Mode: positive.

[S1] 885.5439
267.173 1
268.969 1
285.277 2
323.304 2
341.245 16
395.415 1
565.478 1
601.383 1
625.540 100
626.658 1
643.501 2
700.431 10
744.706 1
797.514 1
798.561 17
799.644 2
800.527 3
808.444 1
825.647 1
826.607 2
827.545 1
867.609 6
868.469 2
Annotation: Likely formula C47H81O13P ([M+H]+, ion C47H82O13P+). Likely class: Glycerophospholipids. This scan alone may not settle the call. Confidence 0.92. It comes off at 41.3 min.

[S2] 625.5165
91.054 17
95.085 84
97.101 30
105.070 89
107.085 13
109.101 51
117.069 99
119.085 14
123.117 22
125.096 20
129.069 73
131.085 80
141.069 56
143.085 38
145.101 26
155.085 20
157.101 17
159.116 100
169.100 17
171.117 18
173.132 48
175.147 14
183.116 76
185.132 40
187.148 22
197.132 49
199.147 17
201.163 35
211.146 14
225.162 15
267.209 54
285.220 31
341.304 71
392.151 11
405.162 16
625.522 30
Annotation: Fragment formulas: 183.116 C14H15+, 159.116 C12H15+, 131.085 C10H11+, 117.069 C9H9+, 105.070 C8H9+, 95.085 C7H11+. Likely formula C41H70O5 ([M+H-H2O]+, ion C41H69O4+). Likely class: Glycerolipids. Confidence 0.84. It comes off at 41.4 min.

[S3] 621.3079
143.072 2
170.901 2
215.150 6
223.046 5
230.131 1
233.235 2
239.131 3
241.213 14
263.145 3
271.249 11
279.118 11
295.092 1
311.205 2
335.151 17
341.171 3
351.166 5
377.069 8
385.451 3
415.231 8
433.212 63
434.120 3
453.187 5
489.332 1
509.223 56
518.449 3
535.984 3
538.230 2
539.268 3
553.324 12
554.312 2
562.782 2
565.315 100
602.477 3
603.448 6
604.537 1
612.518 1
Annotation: Ion formula C33H51O7P2+; adduct and structure open. This scan alone may not settle the call. It comes off at 41.5 min.

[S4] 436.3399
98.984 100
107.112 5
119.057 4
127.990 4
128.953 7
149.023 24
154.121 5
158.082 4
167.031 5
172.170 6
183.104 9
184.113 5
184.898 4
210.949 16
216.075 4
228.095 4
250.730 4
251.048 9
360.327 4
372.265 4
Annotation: Tentative composition C26H46NO4+. This scan alone may not settle the call. It comes off at 41.6 min.

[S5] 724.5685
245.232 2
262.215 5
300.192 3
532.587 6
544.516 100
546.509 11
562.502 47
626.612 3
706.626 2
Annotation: Tentative composition C42H78NO8+. This scan alone may not settle the call. It comes off at 41.7 min.

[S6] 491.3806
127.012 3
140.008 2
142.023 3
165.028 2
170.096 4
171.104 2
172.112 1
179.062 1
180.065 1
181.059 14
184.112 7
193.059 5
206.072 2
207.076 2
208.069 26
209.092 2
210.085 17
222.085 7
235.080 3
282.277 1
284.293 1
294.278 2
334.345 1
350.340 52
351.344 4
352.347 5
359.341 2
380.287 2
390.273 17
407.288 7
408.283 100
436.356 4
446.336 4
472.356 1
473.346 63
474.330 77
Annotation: Tentative composition C29H51N2O4+. This scan alone may not settle the call. Some main peaks are unassigned, so the spectrum may be mixed. It comes off at 41.7 min.

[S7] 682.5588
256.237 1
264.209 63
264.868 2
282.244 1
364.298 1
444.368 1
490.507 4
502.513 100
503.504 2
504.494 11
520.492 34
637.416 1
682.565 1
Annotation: Tentative composition C40H76NO7+. This scan alone may not settle the call. It comes off at 41.8 min.

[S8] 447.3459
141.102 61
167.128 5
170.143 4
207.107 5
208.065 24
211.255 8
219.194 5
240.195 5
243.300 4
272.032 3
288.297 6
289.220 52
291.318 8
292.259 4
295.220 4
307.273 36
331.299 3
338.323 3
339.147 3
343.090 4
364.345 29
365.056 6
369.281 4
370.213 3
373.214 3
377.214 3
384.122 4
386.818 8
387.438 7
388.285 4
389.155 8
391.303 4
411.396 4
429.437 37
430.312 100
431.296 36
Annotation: Tentative composition C28H47O4+. This scan alone may not settle the call. Some main peaks are unassigned, so the spectrum may be mixed. It comes off at 41.8 min.

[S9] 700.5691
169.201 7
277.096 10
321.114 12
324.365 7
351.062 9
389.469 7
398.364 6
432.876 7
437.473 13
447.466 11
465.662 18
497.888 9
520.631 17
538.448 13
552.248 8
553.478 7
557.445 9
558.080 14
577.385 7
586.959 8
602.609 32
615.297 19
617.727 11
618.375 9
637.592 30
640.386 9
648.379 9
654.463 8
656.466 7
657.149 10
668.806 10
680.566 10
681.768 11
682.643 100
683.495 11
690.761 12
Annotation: Fragment formulas: 538.448 C32H60NO5+, 437.473 C30H61O+, 398.364 C24H48NO3+. Tentative composition C40H78NO8+. Some main peaks are unassigned, so the spectrum may be mixed. It comes off at 41.9 min.

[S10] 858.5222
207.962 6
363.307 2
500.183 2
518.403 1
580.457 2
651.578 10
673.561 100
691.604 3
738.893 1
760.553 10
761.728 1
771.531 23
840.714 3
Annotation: Ion formula C46H78NNaO10P+; adduct and structure open. This scan alone may not settle the call. It comes off at 42.1 min.

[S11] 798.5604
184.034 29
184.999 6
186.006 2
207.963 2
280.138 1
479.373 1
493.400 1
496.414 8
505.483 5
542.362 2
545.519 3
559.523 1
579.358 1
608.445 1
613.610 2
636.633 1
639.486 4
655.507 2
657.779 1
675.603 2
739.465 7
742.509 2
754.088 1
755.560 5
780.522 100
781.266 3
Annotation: Tentative composition C44H81NO9P+. This scan alone may not settle the call. It comes off at 42.1 min.

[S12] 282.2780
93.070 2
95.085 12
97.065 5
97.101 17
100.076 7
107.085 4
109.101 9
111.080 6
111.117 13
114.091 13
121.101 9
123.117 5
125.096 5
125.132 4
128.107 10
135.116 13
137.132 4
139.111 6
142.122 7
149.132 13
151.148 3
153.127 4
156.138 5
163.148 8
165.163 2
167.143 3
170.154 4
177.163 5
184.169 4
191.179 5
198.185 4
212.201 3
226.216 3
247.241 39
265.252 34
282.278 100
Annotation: A weak lead: FA 18:1 amide, C18H35NO, [M+H]+. Confidence 0.50. It comes off at 42.3 min.

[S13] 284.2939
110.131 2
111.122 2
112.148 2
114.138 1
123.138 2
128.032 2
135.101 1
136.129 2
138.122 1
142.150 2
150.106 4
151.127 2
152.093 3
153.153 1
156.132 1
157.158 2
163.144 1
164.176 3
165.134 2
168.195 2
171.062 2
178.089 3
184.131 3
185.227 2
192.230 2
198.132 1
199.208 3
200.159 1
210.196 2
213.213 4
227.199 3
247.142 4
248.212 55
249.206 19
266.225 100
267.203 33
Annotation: Tentative composition C18H38NO+. This scan alone may not settle the call. Some main peaks are unassigned, so the spectrum may be mixed. It comes off at 42.3 min.

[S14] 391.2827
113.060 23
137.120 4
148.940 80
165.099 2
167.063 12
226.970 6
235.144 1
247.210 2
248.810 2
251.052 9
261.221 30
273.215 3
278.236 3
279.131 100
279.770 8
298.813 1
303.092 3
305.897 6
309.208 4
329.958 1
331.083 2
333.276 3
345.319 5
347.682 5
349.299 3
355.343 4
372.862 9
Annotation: Tentative composition C24H39O4+. Some main peaks are unassigned, so the spectrum may be mixed. It comes off at 42.3 min.

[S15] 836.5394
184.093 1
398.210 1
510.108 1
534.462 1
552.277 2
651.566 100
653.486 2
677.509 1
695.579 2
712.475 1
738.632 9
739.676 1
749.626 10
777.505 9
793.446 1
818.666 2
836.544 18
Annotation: Tentative composition C46H79NO10P+. This scan alone may not settle the call. It comes off at 42.3 min.

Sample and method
Organism: Mus musculus
MS platform: LTQ Orbitrap Velos
Study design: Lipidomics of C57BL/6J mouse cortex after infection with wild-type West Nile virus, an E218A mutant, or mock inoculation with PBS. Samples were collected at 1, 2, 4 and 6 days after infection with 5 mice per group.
Run details: extract: MPLEx chloroform/methanol, lipid phase; method: LC-MS/MS lipidomics, positive mode, C18 150 mm; strain: C57BL/6J; time: 1 days; material: brain cortex; treatment: West Nile virus E218A mutant
Study: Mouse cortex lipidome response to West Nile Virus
